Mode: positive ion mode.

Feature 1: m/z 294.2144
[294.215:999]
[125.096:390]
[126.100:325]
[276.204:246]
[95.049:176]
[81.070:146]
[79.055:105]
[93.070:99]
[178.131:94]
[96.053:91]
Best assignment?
Ion formula C18H29O3+; adduct and structure open. What was isolated is the M+1 isotope of that ion. Estimated probability 0.98. Retention time: 11.7 min.

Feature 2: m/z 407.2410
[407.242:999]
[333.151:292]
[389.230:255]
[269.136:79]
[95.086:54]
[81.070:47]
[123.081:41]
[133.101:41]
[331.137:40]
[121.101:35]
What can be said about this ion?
Best ion formula, uncertain: C21H36NaO6+. Estimated probability 0.80. Retention time: 11.8 min.
Assigned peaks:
407.242 C21H36NaO6+ precursor
389.230 C21H34NaO5+ (loss of H2O)
269.136 C12H22NaO5+
133.101 C10H13+
123.081 C8H11O+
121.101 C9H13+
95.086 C7H11+
81.070 C6H9+

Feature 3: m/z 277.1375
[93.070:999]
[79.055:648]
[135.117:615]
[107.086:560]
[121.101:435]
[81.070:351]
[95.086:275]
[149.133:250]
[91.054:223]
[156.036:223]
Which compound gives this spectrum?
Small ions: 149.133 C11H17+, 135.117 C10H15+, 121.101 C9H13+, 107.086 C8H11+, 95.086 C7H11+, 93.070 C7H9+, 91.054 C7H7+, 81.070 C6H9+, 79.055 C6H7+. Candidate ion formulas, none certain: C15H21N2OS+, score 0.39. Retention time: 11.8 min.

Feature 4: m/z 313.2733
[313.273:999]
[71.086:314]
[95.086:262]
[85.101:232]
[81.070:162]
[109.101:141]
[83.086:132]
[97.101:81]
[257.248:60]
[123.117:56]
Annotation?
Probably MG 16:0, C19H38O4, as [M+H-H2O]+. Estimated probability 0.79. Retention time: 12.0 min.
Assigned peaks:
313.273 C19H37O3+ precursor
257.248 C16H33O2+ (loss of C3H4O)
123.117 C9H15+
109.101 C8H13+
97.101 C7H13+
95.086 C7H11+
85.101 C6H13+
83.086 C6H11+
81.070 C6H9+
71.086 C5H11+

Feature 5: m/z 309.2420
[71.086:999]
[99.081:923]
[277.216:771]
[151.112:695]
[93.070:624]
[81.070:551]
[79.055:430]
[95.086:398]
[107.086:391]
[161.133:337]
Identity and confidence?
Probably FA 18:3;O methyl ester, C19H32O3, as [M+H]+. Estimated probability 0.73. Retention time: 12.0 min.
Assigned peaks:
277.216 C18H29O2+ (loss of CH4O)
161.133 C12H17+
151.112 C10H15O+
107.086 C8H11+
99.081 C6H11O+
95.086 C7H11+
93.070 C7H9+
81.070 C6H9+
79.055 C6H7+
71.086 C5H11+

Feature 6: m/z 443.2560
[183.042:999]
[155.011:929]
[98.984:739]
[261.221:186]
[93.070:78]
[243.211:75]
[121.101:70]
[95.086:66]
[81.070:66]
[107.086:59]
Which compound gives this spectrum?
Candidate ion formulas, none certain: C23H40O6P+, score 0.70. Top candidate: [M+H]+ of C23H39O6P. Assuming C23H40O6P+: main product ions: 261.221 C18H29O+, 243.211 C18H27+, 183.042 C5H12O5P+, 155.011 C3H8O5P+, 121.101 C9H13+, 107.086 C8H11+, 98.984 H4O4P+, 95.086 C7H11+, 93.070 C7H9+, 81.070 C6H9+. Retention time: 12.1 min.

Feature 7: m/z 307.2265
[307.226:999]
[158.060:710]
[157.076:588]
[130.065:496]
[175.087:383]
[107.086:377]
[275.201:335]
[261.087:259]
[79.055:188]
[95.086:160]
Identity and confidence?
Ion formula C19H31O3+; adduct and structure open. Estimated probability 0.96. Retention time: 12.1 min.
Assigned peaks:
307.226 C19H31O3+ precursor
275.201 C18H27O2+ (loss of CH4O)
107.086 C8H11+
95.086 C7H11+
79.055 C6H7+

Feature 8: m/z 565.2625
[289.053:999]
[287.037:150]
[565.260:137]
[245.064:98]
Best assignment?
Candidate ion formulas, none certain: C27H42NaO11+, score 0.59. Top candidate: [M+Na]+ of C27H42O11. Assuming C27H42NaO11+: assigned ions: 289.053 C9H14NaO9+, 287.037 C9H12NaO9+, 245.064 C8H14NaO7+. Retention time: 12.1 min.

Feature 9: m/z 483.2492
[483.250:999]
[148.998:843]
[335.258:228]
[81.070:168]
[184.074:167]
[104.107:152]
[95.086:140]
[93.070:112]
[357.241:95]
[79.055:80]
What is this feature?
Ion C23H41NaO7P+, likely [M+Na]+ of C23H41O7P; structure open. Estimated probability 0.84. Retention time: 12.2 min.
Chance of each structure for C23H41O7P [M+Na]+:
45% CCC=CCC=CCC=CCCCCCCCC(=O)OCC(O)COP(=O)(O)OCC
55% not listed
Assigned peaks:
483.250 C23H41NaO7P+ precursor
335.258 C21H35O3+
184.074 C9H12O4+•
148.998 C2H7NaO4P+
95.086 C7H11+
93.070 C7H9+
81.070 C6H9+
79.055 C6H7+

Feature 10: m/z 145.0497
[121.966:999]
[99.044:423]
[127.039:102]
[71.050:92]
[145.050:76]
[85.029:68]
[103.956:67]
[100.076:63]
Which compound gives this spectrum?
Ion formula C6H9O4+; adduct and structure open. Some main peaks are unassigned, so the spectrum may be mixed. Retention time: 12.3 min.

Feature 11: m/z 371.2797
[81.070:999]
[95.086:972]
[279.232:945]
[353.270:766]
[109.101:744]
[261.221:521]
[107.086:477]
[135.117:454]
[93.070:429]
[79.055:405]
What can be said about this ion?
A weak lead: MG 18:2;O, C21H38O5, [M+H]+. Estimated probability 0.69. Retention time: 12.3 min.
Assigned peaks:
353.270 C21H37O4+ (loss of H2O)
279.232 C18H31O2+ (loss of C3H8O3)
261.221 C18H29O+
135.117 C10H15+
109.101 C8H13+
107.086 C8H11+
95.086 C7H11+
93.070 C7H9+
81.070 C6H9+
79.055 C6H7+

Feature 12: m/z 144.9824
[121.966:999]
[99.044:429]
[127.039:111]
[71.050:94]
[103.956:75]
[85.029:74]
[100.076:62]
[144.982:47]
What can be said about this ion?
Reads as inorganic or metal-containing ion. A better scan would help confirm this. Estimated probability 0.78. Retention time: 12.3 min.

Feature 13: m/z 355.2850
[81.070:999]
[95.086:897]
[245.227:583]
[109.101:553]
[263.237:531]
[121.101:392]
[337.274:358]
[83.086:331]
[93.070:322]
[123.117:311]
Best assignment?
Ion C21H39O4+, likely [M+H]+ of C21H38O4; structure open. Estimated probability 0.96. Retention time: 12.3 min.
Assigned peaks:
337.274 C21H37O3+ (loss of H2O)
263.237 C18H31O+ (loss of C3H8O3)
245.227 C18H29+
123.117 C9H15+
121.101 C9H13+
109.101 C8H13+
95.086 C7H11+
93.070 C7H9+
83.086 C6H11+
81.070 C6H9+

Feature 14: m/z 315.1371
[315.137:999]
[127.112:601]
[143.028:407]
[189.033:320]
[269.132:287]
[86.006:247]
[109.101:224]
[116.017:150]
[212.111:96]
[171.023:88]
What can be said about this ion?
Mass differences fit CH2O2 to 269.132. Candidate ion formulas, none certain: C14H23N2O4S+, score 0.88. Top candidate: [M+H]+ of C14H22N2O4S. Assuming C14H23N2O4S+: peaks explained: 269.132 C13H21N2O2S+, 212.111 C11H18NOS+, 189.033 C6H9N2O3S+, 143.028 C5H7N2OS+, 127.112 C8H15O+, 116.017 C4H6NOS+, 109.101 C8H13+, 86.006 C3H4NS+. Retention time: 12.4 min.

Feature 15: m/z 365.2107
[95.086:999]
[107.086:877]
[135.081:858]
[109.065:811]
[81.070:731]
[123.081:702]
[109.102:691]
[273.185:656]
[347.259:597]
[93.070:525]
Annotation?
Candidate ion formulas, none certain: C24H29O3+, score 0.67. Assuming C24H29O3+: fragments: 273.185 C18H25O2+, 135.081 C9H11O+, 123.081 C8H11O+, 109.102 C8H13+, 109.065 C7H9O+, 107.086 C8H11+, 95.086 C7H11+, 93.070 C7H9+, 81.070 C6H9+. Retention time: 12.5 min.

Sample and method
Sample origin: Solanum lycopersicum
Mass spectrometer: Q Exactive
Extract: methanol-water (1:1)
Method: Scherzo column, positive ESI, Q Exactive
Material: Endocarp
Dataset: Tomato Endophyte Positive Mode
